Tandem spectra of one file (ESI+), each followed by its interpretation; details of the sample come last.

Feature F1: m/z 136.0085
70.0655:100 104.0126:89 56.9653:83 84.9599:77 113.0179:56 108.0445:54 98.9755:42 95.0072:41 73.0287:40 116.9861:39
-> Low-mass fragments fit 73.0287 C3H5O2+. Formula: undetermined. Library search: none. It comes off at 14 s.

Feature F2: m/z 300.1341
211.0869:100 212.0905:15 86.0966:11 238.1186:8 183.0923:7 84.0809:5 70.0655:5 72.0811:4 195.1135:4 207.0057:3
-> Ion formula probably C16H18N3O3+. Estimated probability 0.53. It comes off at 31 s.

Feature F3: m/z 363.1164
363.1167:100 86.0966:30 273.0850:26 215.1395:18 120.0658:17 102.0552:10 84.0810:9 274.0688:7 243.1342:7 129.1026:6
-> Ion C15H20N2NaO7+, likely [M+Na]+ of C15H20N2O7; structure open. Likely class: Benzene and substituted derivatives. Another ion of the same compound would help confirm this. Estimated probability 0.87. It comes off at 33 s.

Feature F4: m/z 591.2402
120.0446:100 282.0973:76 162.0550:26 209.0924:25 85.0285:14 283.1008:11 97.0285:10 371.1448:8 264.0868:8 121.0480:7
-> Low-mass fragments fit 97.0285 C5H5O2+, 85.0285 C4H5O2+. Formula: undetermined. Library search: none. It comes off at 35 s.

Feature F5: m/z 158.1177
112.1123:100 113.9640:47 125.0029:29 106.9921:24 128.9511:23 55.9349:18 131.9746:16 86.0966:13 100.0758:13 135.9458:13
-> Neutral losses: CH2O2 to 112.1123. Ion C8H16NO2+, likely [M+H]+ of C8H15NO2; structure open. Some main peaks are unassigned, so the spectrum may be mixed. It comes off at 35 s.

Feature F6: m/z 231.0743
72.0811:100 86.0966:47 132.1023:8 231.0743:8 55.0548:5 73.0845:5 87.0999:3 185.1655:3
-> Ion formula probably C10H12N2NaO3+. Another ion of the same compound would help confirm this. Estimated probability 0.67. It comes off at 46 s.

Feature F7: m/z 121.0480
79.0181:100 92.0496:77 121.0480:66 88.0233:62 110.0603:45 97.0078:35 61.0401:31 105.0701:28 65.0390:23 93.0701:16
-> Formula: undetermined. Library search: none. It comes off at 48 s.

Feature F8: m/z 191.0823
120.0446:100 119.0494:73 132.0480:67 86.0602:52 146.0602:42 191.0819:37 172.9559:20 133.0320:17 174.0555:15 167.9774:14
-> Neutral losses: NH3 to 174.0555, CH3NO to 146.0602. Tentatively 3-methyl-3,4-dihydro-1H-1,4-benzodiazepine-2,5-dione, CC1NC(=O)c2ccccc2NC1=O or a related isomer (C10H10N2O2, [M+H]+). This scan alone may not settle the call. Estimated probability 0.51. It comes off at 49 s.
Possible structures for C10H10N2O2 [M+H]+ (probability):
  40% 3-methyl-3,4-dihydro-1H-1,4-benzodiazepine-2,5-dione, CC1NC(=O)c2ccccc2NC1=O
  60% not listed

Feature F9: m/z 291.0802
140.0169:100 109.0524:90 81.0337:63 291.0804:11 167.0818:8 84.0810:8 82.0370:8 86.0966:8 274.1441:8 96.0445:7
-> Low-mass fragments fit 167.0818 C8H11N2O2+, 96.0445 C5H6NO+, 86.0966 C5H12N+, 84.0810 C5H10N+, 81.0337 C5H5O+. Candidate ion formulas, none certain: C14H15N2O3S+ (score 0.84, explains 69%). Top candidate: [M+H]+ of C14H14N2O3S. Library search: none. It comes off at 68 s.

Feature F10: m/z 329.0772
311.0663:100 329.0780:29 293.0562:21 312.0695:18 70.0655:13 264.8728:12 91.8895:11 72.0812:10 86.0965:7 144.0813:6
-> Neutral losses: H2O to 311.0663, 2 H2O to 293.0562. Ion C16H13N2O6+, likely [M+H]+ of C16H12N2O6; structure open. Estimated probability 0.90. It comes off at 69 s.
Possible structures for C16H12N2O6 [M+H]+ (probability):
  16% Actinocin, Cc1c2oc3c(C)ccc(C(=O)O)c3nc-2c(C(=O)O)c(N)c1=O
  10% O=C(O)c1cccc(N=CC=Nc2cccc(C(=O)O)c2O)c1O
  5% O=C(O)c1cc(N=CC=Nc2ccc(O)c(C(=O)O)c2)ccc1O
  4% O=C(O)c1ccc(N=CC=Nc2ccc(C(=O)O)c(O)c2)cc1O
  65% not listed

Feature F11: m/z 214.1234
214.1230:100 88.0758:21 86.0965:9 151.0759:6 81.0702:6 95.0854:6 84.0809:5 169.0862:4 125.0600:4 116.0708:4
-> Low-mass fragments fit 95.0854 C7H11+, 81.0702 C6H9+. Formula: undetermined. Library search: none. It comes off at 70 s.

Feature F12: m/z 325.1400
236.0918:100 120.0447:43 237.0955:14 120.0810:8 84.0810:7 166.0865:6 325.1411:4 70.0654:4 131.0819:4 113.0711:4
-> Fragment formulas: 236.0918 C12H14NO4+, 120.0810 C8H10N+, 120.0447 C7H6NO+. Ion C15H21N2O6+, likely [M+H]+ of C15H20N2O6; structure open. Estimated probability 0.82. It comes off at 73 s.

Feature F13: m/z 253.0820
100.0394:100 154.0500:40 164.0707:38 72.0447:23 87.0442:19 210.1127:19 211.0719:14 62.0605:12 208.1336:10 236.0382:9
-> Neutral losses: C2H2O to 211.0719. Ion C11H13N2O5+, likely [M+H]+ of C11H12N2O5; structure open. Estimated probability 0.85. It comes off at 75 s.

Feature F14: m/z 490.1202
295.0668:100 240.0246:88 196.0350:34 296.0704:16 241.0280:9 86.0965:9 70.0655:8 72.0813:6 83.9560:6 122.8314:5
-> Low-mass fragments fit 86.0965 C5H12N+, 72.0813 C4H10N+, 70.0655 C4H8N+. Formula: undetermined. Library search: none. It comes off at 119 s.

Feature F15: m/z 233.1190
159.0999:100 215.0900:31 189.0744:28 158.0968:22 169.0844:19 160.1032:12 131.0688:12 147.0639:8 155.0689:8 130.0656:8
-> Low-mass fragments fit 158.0968 C11H12N+. Formula: undetermined. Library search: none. It comes off at 126 s.

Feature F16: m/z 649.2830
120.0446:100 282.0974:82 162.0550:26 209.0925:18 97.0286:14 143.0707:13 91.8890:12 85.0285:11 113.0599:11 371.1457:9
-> Low-mass fragments fit 143.0707 C7H11O3+, 113.0599 C6H9O2+, 97.0286 C5H5O2+, 85.0285 C4H5O2+. Formula: undetermined. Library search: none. It comes off at 127 s.

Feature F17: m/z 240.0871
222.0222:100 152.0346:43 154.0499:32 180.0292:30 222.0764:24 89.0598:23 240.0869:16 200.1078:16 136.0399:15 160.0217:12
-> Neutral losses: H2O to 222.0764. Fragments: 180.0292 C8H6NO4+, 154.0499 C7H8NO3+, 152.0346 C7H6NO3+. Ion formula probably C11H14NO5+. Estimated probability 0.55. It comes off at 132 s.

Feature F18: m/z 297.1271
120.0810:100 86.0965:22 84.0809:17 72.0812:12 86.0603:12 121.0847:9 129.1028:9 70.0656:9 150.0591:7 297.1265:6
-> [M+H]+ of C14H20N2O3S; probably H-Phe-Met-OH, CSCCC(NC(=O)C(N)Cc1ccccc1)C(=O)O or a near isomer. Likely class: Carboxylic acids and derivatives. Estimated probability 0.90. It comes off at 133 s.
Possible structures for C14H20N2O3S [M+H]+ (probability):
  90% H-Phe-Met-OH, CSCCC(NC(=O)C(N)Cc1ccccc1)C(=O)O
  10% not listed

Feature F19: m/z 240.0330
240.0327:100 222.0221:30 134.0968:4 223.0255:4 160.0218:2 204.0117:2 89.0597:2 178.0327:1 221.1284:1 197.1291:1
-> Neutral losses: H2O to 222.0221. Candidate ion formulas, none certain: C10H10NO4S+ (score 0.71, explains 47%). Top candidate: [M+H]+ of C10H9NO4S. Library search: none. It comes off at 134 s.

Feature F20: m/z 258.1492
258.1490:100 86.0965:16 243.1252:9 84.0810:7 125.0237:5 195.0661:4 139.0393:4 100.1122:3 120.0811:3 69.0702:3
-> Main product ions: 86.0965 C5H12N+, 84.0810 C5H10N+. Ion formula probably C16H20NO2+. Estimated probability 0.75. It comes off at 135 s.

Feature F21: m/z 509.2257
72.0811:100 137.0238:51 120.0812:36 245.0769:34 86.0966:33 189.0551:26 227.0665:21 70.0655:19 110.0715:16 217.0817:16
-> Ion C23H33N4O9+, likely [M+H]+ of C23H32N4O9; structure open. Likely class: Polypeptides. Estimated probability 0.87. It comes off at 154 s.
Possible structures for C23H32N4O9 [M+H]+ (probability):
  17% CC(C)C(NC(=O)C(CC(=O)O)NC(=O)C(N)CCC(=O)O)C(=O)NC(Cc1ccccc1)C(=O)O (in silico)
  83% not listed

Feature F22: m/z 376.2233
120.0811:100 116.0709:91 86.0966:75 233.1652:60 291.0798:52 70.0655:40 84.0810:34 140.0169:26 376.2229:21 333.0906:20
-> Ion C20H30N3O4+, likely [M+H]+ of C20H29N3O4; structure open. Estimated probability 0.85. It comes off at 159 s.
Possible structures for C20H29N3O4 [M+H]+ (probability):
  22% Leu-Phe-Pro, CC(C)CC(N)C(=O)NC(Cc1ccccc1)C(=O)N1CCCC1C(=O)O
  16% Ile-Phe-Pro, CCC(C)C(N)C(=O)NC(Cc1ccccc1)C(=O)N1CCCC1C(=O)O
  9% Phe-Leu-Pro, CC(C)CC(NC(=O)C(N)Cc1ccccc1)C(=O)N1CCCC1C(=O)O
  5% Phe-Ile-Pro, CCC(C)C(NC(=O)C(N)Cc1ccccc1)C(=O)N1CCCC1C(=O)O
  48% not listed

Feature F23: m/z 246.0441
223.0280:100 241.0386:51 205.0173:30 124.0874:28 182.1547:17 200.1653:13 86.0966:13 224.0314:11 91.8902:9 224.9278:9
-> Formula: undetermined. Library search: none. It comes off at 160 s.

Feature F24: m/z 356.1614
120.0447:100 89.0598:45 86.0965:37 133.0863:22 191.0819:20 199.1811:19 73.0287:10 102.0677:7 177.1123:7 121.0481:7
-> Low-mass fragments fit 133.0863 C6H13O3+, 89.0598 C4H9O2+, 86.0965 C5H12N+, 73.0287 C3H5O2+. Candidate ion formulas, none certain: C19H22N3O4+ (score 0.08, explains 78%). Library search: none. It comes off at 171 s.

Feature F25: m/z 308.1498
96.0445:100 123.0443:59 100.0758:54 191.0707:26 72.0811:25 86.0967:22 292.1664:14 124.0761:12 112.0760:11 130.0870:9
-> Ion formula probably C16H22NO5+. Estimated probability 0.63. It comes off at 174 s.

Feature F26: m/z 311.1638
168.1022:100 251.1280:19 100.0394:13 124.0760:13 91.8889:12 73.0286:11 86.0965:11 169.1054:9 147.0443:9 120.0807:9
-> Low-mass fragments fit 124.0760 C7H10NO+, 120.0807 C8H10N+, 100.0394 C4H6NO2+, 86.0965 C5H12N+, 73.0286 C3H5O2+. Formula: undetermined. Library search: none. It comes off at 179 s.

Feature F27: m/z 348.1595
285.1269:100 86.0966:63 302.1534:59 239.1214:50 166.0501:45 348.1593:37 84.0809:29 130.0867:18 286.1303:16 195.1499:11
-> Neutral losses: CH2O2 to 302.1534. Fragment formulas: 302.1534 C13H24N3O3S+, 285.1269 C13H21N2O3S+, 239.1214 C12H19N2OS+, 86.0966 C5H12N+. Ion formula probably C14H26N3O5S+. Estimated probability 0.57. It comes off at 180 s.

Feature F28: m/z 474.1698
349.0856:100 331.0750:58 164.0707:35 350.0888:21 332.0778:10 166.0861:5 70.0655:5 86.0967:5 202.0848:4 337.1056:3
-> Candidate ion formulas, none certain: C17H29N3NaO11+ (score 0.09, explains 81%). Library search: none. It comes off at 197 s.

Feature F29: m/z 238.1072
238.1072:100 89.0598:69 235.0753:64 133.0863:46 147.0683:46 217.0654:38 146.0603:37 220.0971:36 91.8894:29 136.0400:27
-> Neutral losses: H2O to 220.0971. Ion formula probably C12H16NO4+. Estimated probability 0.84. It comes off at 200 s.

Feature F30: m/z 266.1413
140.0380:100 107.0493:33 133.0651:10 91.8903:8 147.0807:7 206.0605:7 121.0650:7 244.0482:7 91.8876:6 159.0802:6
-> Formula: undetermined. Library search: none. It comes off at 201 s.

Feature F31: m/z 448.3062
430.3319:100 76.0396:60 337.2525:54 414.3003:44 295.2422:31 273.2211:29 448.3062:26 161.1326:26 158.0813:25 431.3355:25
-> Ion formula probably C26H42NO5+. This scan alone may not settle the call. Estimated probability 0.84. It comes off at 215 s.

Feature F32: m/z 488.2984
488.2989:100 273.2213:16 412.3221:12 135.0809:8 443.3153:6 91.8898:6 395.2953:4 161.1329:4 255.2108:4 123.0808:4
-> Composition C26H43NNaO6+; not identified further. Another ion of the same compound would help confirm this. It comes off at 215 s.

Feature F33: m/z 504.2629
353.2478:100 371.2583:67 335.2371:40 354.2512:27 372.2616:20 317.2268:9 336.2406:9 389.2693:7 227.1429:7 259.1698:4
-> Ion C24H42NO8S+, likely [M+NH4]+ of C24H38O8S; structure open. It comes off at 222 s.

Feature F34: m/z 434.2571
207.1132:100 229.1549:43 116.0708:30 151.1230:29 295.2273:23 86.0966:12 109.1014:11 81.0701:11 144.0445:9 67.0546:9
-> Ion formula probably C21H40NO6S+. This scan alone may not settle the call. Some main peaks are unassigned, so the spectrum may be mixed. It comes off at 225 s.

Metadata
Organism: Homo sapiens
Acquired on: Q Exactive
Preparation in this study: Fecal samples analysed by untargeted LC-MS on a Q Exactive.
Clinical group: inflammatory bowel disease
Material: feces
Title: IBD Stool Samples Metabolomics
Repository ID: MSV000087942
